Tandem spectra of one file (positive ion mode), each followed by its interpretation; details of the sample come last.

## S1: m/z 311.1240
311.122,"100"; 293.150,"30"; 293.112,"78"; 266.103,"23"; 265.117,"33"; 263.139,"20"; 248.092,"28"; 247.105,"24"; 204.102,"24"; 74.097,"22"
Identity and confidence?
Precursor loses CH3NO to 266.103. Fragments with one fitting formula: 74.097 C4H12N+. tR 1.8 min.

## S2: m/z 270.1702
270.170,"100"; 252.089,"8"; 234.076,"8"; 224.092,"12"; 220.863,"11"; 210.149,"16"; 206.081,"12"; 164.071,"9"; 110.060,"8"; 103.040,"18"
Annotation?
Best ion formula, uncertain: C14H24NO4+. tR 1.8 min.
Candidates for C14H23NO4 [M+H]+, with the chance of each: diethyl 9-azabicyclo[3.3.1]nonane-3,7-dicarboxylate, CCOC(=O)C1CC2CC(C(=O)OCC)CC(C1)N2 15%; CCOC1OC(C(N)=O)=CC(C2CC2)C1CCCO 3%; other 82%
Annotated peaks: 103.040: C4H7O3+ (C10H17NO lost); 110.060: C6H8NO+ (C8H16O3 lost); 210.149: C12H20NO2+ (C2H4O2 lost); 270.170: C14H24NO4+ precursor

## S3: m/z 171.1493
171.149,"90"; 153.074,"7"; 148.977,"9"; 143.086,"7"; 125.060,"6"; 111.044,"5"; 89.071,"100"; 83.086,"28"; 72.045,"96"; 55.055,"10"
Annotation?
Ion C9H19N2O+, likely [M+H]+ of C9H18N2O; structure open. tR 1.8 min.
Candidates for C9H18N2O [M+H]+, with the chance of each: 3-Cyclohexyl-1,1-dimethylurea, CN(C)C(=O)NC1CCCCC1 14%; other 86%
Annotated peaks: 55.055: C4H7+ (C5H12N2O lost); 72.045: C3H6NO+ (C6H13N lost); 83.086: C6H11+ (C3H8N2O lost); 89.071: C3H9N2O+ (C6H10 lost); 171.149: C9H19N2O+ precursor

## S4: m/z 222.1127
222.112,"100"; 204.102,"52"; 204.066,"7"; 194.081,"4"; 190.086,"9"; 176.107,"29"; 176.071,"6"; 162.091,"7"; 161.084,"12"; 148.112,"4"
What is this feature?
Ion C12H16NO3+, likely [M+H]+ of C12H15NO3; structure open. tR 1.9 min.
Annotated peaks: 161.084: C10H11NO+•; 176.071: C10H10NO2+ (C2H6O lost); 176.107: C11H14NO+ (CH2O2 lost); 190.086: C11H12NO2+ (CH4O lost); 194.081: C10H12NO3+ (C2H4 lost); 204.102: C12H14NO2+ (H2O lost); 222.112: C12H16NO3+ precursor

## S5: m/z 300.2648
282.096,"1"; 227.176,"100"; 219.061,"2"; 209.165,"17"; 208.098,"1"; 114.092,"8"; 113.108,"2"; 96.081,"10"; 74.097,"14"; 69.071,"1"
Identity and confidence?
Best ion formula, uncertain: C16H34N3O2+. tR 1.9 min.
Annotated peaks: 74.097: C4H12N+; 96.081: C6H10N+; 114.092: C6H12NO+ (C10H22N2O lost); 227.176: C12H23N2O2+ (C4H11N lost)

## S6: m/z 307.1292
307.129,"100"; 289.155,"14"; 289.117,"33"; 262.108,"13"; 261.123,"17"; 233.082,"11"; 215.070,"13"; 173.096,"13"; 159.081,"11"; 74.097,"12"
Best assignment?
Best ion formula, uncertain: C15H19N2O5+. A better scan would help confirm this. tR 1.9 min.
Annotated peaks: 74.097: C4H12N+; 159.081: C11H11O+ (C4H8N2O4 lost); 173.096: C12H13O+ (C3H6N2O4 lost); 215.070: C13H11O3+ (C2H8N2O2 lost); 233.082: C13H13O4+ (C2H6N2O lost); 262.108: C14H16NO4+ (CH3NO lost); 307.129: C15H19N2O5+ precursor

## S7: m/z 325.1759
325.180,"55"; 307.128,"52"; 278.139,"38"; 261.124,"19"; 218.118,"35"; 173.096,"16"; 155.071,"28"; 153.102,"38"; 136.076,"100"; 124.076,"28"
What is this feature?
Fragments with one fitting formula: 155.071 C8H11O3+, 153.102 C8H13N2O+, 136.076 C8H10NO+, 124.076 C7H10NO+. Possible markers: 136.076 (tyrosine immonium). tR 1.9 min.

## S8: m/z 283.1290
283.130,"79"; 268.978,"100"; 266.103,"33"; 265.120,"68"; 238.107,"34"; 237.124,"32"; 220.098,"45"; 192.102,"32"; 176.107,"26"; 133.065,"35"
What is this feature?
Best ion formula, uncertain: C13H19N2O5+. tR 1.9 min.
Annotated peaks: 133.065: C9H9O+ (C4H10N2O4 lost); 176.107: C11H14NO+ (C2H5NO4 lost); 192.102: C11H14NO2+ (C2H5NO3 lost); 220.098: C12H14NO3+ (CH5NO2 lost); 237.124: C12H17N2O3+ (CH2O2 lost); 266.103: C13H16NO5+ (NH3 lost); 283.130: C13H19N2O5+ precursor

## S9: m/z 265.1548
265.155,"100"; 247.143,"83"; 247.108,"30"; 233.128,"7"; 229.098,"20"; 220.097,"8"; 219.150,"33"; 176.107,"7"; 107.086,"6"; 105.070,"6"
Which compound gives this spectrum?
The ion is C14H21N2O3+. tR 2.0 min.

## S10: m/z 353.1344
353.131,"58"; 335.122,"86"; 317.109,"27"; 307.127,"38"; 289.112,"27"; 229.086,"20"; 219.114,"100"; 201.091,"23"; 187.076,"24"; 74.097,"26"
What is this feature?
Best ion formula, uncertain: C16H21N2O7+. A better scan would help confirm this. tR 2.0 min.
Annotated peaks: 74.097: C4H12N+; 187.076: C12H11O2+ (C4H10N2O5 lost); 201.091: C13H13O2+ (C3H8N2O5 lost); 219.114: C12H15N2O2+ (C4H6O5 lost); 229.086: C14H13O3+ (C2H8N2O4 lost); 353.131: C16H21N2O7+ precursor

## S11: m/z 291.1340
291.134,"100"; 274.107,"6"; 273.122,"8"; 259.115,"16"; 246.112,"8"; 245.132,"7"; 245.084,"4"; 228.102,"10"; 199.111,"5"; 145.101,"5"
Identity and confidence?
The ion is C15H19N2O4+. tR 2.0 min.
Annotated peaks: 145.101: C11H13+ (C4H6N2O4 lost); 228.102: C14H14NO2+ (CH5NO2 lost); 246.112: C14H16NO3+ (CH3NO lost); 274.107: C15H16NO4+ (NH3 lost); 291.134: C15H19N2O4+ precursor

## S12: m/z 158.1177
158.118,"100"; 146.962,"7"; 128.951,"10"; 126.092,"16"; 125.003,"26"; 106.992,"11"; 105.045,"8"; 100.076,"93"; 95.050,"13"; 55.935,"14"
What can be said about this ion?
Ion C8H16NO2+, likely [M+H]+ of C8H15NO2; structure open. tR 2.0 min.
Annotated peaks: 95.050: C6H7O+ (C2H9NO lost); 100.076: C5H10NO+ (C3H6O lost); 126.092: C7H12NO+ (CH4O lost); 158.118: C8H16NO2+ precursor

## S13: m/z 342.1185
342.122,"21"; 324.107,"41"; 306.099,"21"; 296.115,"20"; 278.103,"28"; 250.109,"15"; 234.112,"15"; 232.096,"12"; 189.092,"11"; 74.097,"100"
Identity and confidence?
Ion C15H20NO8+, likely [M+H]+ of C15H19NO8; structure open. tR 2.0 min.
Annotated peaks: 74.097: C4H12N+; 189.092: C12H13O2+ (C3H7NO6 lost); 250.109: C13H16NO4+ (C2H4O4 lost); 278.103: C14H16NO5+ (CH2O2 + H2O lost); 306.099: C15H16NO6+ (2 H2O lost); 342.122: C15H20NO8+ precursor

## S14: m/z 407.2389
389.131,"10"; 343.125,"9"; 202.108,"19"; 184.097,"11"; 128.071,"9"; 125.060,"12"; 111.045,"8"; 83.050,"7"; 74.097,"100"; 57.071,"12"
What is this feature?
Fragments with one fitting formula: 128.071 C6H10NO2+, 125.060 C7H9O2+, 111.045 C6H7O2+, 83.050 C5H7O+, 74.097 C4H12N+. Formula candidates: C18H35N2O8+ 0.45. tR 2.0 min.

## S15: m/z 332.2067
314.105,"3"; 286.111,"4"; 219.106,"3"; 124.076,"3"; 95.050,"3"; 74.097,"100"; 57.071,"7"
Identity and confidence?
Formula candidates: C16H30NO6+ 0.85. Under C16H30NO6+: peaks explained: 74.097 C4H12N+, 57.071 C4H9+. tR 2.1 min.

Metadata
Source given for the study: environmental samples
MS platform: Q Exactive HF
Preparation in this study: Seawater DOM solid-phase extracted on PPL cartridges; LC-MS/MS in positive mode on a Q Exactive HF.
Setting: incubation experiment E3
Material: seawater dissolved organic matter
Method: LC-MS/MS positive mode, Q Exactive HF
Extract: PPL solid-phase extraction
Dataset: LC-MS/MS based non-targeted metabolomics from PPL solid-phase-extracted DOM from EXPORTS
Keywords: DOM, LC-MS/MS
Repository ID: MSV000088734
